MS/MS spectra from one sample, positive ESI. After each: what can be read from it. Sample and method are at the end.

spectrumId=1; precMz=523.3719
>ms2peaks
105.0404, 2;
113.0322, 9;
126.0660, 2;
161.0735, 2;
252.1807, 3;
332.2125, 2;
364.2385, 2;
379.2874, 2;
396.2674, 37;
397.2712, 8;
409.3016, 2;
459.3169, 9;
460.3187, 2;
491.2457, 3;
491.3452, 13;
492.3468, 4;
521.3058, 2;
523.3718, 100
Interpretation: Losses from the precursor: CH4O to 491.3452. Fragments with one fitting formula: 126.0660 C5H8N3O+. No confident formula. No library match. RT 56 s.

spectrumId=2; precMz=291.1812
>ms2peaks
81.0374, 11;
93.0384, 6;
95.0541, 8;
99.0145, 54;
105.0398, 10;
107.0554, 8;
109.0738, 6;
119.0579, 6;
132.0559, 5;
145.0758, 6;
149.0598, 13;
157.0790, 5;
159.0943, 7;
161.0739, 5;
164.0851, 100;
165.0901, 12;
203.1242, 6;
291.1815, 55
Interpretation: Fragments with one fitting formula: 145.0758 C9H9N2+, 132.0559 C7H6N3+. No confident formula. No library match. RT 99 s.

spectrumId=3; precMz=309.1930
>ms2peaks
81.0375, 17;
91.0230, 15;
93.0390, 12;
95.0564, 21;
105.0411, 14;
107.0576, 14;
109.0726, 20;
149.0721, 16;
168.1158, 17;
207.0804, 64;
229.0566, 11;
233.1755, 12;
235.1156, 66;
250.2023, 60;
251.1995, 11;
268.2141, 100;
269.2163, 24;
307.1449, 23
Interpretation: No confident formula. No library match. RT 107 s.

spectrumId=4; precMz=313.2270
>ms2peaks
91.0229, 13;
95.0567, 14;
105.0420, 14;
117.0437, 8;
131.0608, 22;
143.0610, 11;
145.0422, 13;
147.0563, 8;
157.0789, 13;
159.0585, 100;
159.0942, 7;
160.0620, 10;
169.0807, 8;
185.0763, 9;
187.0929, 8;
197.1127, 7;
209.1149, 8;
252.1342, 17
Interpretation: Fragments with one fitting formula: 143.0610 C9H7N2+, 131.0608 C8H7N2+. No confident formula. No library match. RT 53 s.

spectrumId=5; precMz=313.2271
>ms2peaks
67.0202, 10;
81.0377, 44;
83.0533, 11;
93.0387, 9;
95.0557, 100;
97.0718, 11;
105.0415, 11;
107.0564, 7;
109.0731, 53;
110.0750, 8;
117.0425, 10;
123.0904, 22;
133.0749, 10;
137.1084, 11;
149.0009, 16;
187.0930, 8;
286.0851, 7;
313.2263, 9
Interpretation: No confident formula. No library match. RT 48 s.

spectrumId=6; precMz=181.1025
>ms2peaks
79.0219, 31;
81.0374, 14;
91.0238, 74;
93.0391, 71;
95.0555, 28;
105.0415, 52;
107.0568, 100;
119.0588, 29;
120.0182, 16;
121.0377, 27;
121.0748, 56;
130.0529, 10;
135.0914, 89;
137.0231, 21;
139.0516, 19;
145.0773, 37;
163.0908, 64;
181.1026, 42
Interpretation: Losses from the precursor: H2O to 163.0908. No confident formula. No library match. RT 34 s.

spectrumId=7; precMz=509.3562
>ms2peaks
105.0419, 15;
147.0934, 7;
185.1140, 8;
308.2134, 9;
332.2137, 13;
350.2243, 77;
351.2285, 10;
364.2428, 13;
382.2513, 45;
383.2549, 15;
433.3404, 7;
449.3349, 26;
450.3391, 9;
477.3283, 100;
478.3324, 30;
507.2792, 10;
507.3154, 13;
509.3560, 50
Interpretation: Losses from the precursor: CH4O to 477.3283, C2H4O2 to 449.3349. No confident formula. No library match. RT 64 s.

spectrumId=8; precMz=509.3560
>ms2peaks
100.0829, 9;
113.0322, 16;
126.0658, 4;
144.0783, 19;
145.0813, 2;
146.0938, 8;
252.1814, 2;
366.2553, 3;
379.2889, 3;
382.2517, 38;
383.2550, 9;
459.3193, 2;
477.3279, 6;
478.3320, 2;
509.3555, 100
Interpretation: Losses from the precursor: CH4O to 477.3279. Fragments with one fitting formula: 126.0658 C5H8N3O+. No confident formula. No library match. RT 41 s.

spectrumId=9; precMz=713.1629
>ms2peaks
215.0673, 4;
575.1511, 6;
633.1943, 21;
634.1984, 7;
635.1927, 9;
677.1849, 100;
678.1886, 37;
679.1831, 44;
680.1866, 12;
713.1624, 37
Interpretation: Losses from the precursor: HCl to 677.1849, HPO3 to 633.1943. No confident formula. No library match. RT 103 s.

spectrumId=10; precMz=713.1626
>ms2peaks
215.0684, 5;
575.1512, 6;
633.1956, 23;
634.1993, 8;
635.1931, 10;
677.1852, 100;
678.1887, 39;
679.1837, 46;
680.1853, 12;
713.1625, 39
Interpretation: Losses from the precursor: HCl to 677.1852, HPO3 to 633.1956. No confident formula. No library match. RT 100 s.

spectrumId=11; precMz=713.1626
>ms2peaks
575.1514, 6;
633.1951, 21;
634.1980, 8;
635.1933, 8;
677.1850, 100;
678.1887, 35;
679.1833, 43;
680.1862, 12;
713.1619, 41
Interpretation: Losses from the precursor: HCl to 677.1850, HPO3 to 633.1951. No confident formula. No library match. RT 97 s.

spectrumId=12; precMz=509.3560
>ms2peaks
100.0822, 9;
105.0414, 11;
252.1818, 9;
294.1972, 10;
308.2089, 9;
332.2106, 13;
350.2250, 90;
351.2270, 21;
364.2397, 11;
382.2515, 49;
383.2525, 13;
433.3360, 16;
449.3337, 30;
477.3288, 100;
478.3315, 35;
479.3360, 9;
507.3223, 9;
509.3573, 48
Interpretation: Losses from the precursor: CH4O to 477.3288, C2H4O2 to 449.3337. No confident formula. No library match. RT 63 s.

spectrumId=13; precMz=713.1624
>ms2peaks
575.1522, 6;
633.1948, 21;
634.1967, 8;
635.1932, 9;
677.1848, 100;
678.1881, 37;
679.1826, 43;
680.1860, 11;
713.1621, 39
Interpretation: Losses from the precursor: HCl to 677.1848, HPO3 to 633.1948. No confident formula. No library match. RT 101 s.

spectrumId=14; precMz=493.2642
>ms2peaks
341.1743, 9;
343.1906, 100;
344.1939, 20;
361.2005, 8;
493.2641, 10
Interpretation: Tentative formulas, best first: C22H38N4NaO7+ 0.09. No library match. RT 57 s.

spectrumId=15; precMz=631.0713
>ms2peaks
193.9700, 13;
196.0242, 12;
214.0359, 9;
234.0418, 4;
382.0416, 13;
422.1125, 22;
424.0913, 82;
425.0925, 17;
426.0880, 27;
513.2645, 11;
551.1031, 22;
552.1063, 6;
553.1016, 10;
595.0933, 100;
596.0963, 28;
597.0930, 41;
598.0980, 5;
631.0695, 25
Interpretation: Losses from the precursor: HCl to 595.0933, HPO3 to 551.1031. No confident formula. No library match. RT 59 s.

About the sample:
Source: Moorena bouillonii
Instrument: impact HD
Latitude and longitude as deposited: 13.44 N, 144.64 E
Material: cyanobacterial biomass
Extract: dichloromethane-methanol (2:1)
Setting: Guam
Shrimp association: shrimp
Title: Moorena bouillonii extracts
Tags: Cyanobacterium, Moorena bouillonii
MassIVE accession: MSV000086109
